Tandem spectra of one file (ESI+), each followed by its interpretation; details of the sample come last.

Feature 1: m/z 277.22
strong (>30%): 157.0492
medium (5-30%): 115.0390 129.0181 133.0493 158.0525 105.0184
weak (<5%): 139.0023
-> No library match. Formula: undetermined. RT 44.2 min.

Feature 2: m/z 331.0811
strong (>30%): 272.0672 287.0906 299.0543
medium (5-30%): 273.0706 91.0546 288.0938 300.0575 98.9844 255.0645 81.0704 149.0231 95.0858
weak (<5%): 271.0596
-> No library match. Formula: undetermined. Small ions: 95.0858 C7H11+, 91.0546 C7H7+. RT 44.2 min.

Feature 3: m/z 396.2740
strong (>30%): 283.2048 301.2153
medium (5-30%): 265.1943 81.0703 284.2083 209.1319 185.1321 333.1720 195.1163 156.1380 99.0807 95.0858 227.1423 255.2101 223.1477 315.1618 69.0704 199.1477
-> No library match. Formula: undetermined. Small ions: 156.1380 C9H18NO+, 99.0807 C6H11O+, 95.0858 C7H11+. RT 44.3 min.

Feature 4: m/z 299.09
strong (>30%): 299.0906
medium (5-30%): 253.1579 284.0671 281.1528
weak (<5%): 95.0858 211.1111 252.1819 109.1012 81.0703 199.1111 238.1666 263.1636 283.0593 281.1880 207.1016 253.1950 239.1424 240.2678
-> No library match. Formula: undetermined. Small ions: 109.1012 C8H13+, 95.0858 C7H11+. RT 44.3 min.

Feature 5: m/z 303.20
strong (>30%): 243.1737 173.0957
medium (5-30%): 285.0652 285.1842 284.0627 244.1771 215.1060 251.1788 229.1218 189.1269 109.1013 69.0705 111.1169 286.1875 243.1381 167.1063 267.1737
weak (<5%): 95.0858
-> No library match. Formula: undetermined. Small ions: 111.1169 C8H15+, 109.1013 C8H13+. RT 44.4 min.

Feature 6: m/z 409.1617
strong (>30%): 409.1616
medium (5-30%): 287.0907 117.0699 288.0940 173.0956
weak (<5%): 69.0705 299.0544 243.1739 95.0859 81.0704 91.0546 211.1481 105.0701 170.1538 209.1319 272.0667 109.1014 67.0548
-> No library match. Formula: undetermined. Small ions: 170.1538 C10H20NO+, 117.0699 C9H9+, 109.1014 C8H13+, 105.0701 C8H9+, 95.0859 C7H11+, 91.0546 C7H7+. RT 44.4 min.

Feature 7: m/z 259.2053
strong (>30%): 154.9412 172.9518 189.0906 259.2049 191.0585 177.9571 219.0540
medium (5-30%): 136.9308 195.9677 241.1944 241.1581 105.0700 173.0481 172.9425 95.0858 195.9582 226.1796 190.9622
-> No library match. Formula: undetermined. Small ions: 105.0700 C8H9+, 95.0858 C7H11+. RT 44.4 min.

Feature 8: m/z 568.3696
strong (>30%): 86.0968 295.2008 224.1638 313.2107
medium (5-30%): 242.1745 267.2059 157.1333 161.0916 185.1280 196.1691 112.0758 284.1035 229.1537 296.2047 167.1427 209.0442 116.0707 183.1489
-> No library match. Formula: undetermined. Small ions: 167.1427 C11H19O+, 161.0916 C6H13N2O3+, 157.1333 C8H17N2O+, 116.0707 C5H10NO2+, 112.0758 C6H10NO+. RT 44.4 min.

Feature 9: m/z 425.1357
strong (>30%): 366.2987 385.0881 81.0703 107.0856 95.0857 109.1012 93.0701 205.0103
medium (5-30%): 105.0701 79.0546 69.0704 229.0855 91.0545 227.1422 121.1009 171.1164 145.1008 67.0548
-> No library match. Formula: undetermined. Small ions: 171.1164 C13H15+, 145.1008 C11H13+, 109.1012 C8H13+, 107.0856 C8H11+, 105.0701 C8H9+, 95.0857 C7H11+, 93.0701 C7H9+, 91.0545 C7H7+. RT 44.5 min.

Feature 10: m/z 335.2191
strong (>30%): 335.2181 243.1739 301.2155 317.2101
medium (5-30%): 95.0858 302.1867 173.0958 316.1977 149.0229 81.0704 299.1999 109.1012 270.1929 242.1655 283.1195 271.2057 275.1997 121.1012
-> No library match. Formula: undetermined. Small ions: 109.1012 C8H13+, 95.0858 C7H11+. RT 44.5 min.

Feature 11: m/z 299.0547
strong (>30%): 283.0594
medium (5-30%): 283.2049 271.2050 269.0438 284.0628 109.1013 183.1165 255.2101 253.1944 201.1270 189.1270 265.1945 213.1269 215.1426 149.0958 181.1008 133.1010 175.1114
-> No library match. Formula: undetermined. RT 44.6 min.

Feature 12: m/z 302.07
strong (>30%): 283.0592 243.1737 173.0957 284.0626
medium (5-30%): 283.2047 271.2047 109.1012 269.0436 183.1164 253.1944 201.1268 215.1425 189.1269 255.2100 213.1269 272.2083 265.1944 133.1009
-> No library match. Formula: undetermined. Small ions: 133.1009 C10H13+, 109.1012 C8H13+. RT 44.6 min.

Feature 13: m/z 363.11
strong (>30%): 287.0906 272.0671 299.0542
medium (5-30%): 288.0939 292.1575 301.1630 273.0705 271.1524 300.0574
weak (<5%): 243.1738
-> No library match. Formula: undetermined. RT 44.7 min.

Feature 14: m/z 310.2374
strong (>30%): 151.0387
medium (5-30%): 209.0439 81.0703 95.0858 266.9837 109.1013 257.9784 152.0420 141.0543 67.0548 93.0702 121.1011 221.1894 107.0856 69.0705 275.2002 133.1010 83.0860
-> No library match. Formula: undetermined. Small ions: 141.0543 C7H9O3+, 133.1010 C10H13+, 109.1013 C8H13+, 107.0856 C8H11+, 95.0858 C7H11+, 93.0702 C7H9+. RT 44.7 min.

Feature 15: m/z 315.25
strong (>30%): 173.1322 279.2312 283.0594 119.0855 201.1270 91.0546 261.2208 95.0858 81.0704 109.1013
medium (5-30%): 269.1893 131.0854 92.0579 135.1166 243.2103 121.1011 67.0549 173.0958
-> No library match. Formula: undetermined. Small ions: 109.1013 C8H13+, 95.0858 C7H11+. RT 44.9 min.

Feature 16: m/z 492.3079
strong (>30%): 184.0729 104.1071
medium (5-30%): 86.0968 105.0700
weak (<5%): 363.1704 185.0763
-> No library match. Formula: undetermined. Small ions: 105.0700 C8H9+, 104.1071 C5H14NO+. RT 44.9 min.

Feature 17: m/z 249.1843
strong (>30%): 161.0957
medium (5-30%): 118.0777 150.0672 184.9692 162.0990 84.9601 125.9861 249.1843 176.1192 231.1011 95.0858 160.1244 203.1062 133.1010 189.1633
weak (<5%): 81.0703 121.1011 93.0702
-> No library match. Formula: undetermined. Small ions: 133.1010 C10H13+, 95.0858 C7H11+. RT 44.9 min.

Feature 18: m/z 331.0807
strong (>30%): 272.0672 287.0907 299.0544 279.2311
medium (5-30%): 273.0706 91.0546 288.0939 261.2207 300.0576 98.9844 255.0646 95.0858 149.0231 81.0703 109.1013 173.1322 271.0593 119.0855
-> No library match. Formula: undetermined. Small ions: 119.0855 C9H11+, 109.1013 C8H13+, 95.0858 C7H11+, 91.0546 C7H7+. RT 44.9 min.

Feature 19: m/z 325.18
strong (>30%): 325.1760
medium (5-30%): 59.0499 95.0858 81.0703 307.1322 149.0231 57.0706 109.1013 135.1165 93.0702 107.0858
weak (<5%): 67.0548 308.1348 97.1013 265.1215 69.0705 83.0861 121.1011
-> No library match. Formula: undetermined. Small ions: 135.1165 C10H15+, 109.1013 C8H13+, 107.0858 C8H11+, 97.1013 C7H13+, 95.0858 C7H11+, 93.0702 C7H9+. RT 45.0 min.

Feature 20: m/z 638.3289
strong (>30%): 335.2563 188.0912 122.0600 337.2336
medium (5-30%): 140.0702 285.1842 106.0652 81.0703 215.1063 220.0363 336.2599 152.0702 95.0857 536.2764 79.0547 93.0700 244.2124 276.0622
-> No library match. Formula: undetermined. Small ions: 152.0702 C8H10NO2+, 140.0702 C7H10NO2+, 122.0600 C7H8NO+, 106.0652 C7H8N+, 95.0857 C7H11+, 93.0700 C7H9+. RT 45.0 min.

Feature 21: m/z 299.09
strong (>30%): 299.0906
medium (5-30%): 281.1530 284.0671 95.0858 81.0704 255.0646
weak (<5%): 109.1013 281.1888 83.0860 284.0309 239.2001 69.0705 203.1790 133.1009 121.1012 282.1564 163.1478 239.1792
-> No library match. Formula: undetermined. Small ions: 133.1009 C10H13+, 109.1013 C8H13+, 95.0858 C7H11+. RT 45.2 min.

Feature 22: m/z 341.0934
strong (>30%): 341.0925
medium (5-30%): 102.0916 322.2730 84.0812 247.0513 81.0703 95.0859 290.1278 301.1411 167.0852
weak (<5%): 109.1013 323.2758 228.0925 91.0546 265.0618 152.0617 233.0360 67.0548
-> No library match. Formula: undetermined. Small ions: 109.1013 C8H13+, 102.0916 C5H12NO+, 95.0859 C7H11+. RT 45.3 min.

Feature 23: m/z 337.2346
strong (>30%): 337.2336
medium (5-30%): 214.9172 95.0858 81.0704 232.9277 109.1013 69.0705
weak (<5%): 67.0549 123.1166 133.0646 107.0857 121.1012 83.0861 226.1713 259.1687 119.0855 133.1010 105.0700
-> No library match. Formula: undetermined. Small ions: 133.1010 C10H13+, 123.1166 C9H15+, 119.0855 C9H11+, 109.1013 C8H13+, 107.0857 C8H11+, 105.0700 C8H9+, 95.0858 C7H11+. RT 45.4 min.

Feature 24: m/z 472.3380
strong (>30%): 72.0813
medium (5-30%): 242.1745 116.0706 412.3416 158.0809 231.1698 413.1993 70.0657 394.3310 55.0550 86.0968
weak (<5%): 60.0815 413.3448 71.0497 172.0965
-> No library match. Formula: undetermined. Small ions: 158.0809 C7H12NO3+, 116.0706 C5H10NO2+, 86.0968 C5H12N+. RT 45.5 min.

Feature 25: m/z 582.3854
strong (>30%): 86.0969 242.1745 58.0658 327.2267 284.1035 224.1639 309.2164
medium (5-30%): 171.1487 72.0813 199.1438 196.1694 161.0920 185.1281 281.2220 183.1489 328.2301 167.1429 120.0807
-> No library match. Formula: undetermined. Small ions: 171.1487 C9H19N2O+, 167.1429 C11H19O+, 161.0920 C6H13N2O3+, 120.0807 C8H10N+. RT 45.5 min.

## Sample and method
Organism or sample type: Aspergillus wentii
Instrument: Q Exactive
Data set: FAC-MS A terreus
